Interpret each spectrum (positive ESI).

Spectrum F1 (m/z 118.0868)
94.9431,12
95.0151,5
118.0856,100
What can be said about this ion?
Tentative composition C5H12NO2+. This scan alone may not settle the call. RT 6.5 min.

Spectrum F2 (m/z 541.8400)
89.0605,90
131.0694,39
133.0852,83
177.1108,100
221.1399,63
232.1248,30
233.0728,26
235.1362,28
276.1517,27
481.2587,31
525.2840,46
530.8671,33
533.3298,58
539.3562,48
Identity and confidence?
Small ions: 89.0605 C4H9O2+. Formula: undetermined. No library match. RT 6.9 min.

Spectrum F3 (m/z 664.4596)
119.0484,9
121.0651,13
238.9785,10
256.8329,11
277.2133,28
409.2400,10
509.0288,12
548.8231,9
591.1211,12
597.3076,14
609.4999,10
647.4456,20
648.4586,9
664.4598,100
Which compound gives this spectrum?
The ion is C34H66NO11+. This scan alone may not settle the call. RT 6.7 min.

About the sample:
Organism or sample type: Citrus sinensis
Mass spectrometer: maXis 4G
Material: leaf
Extract: ethanol (100%)
Dataset: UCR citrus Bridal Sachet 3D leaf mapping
Tags: citrus, orange, HLB, greening, leaf
MassIVE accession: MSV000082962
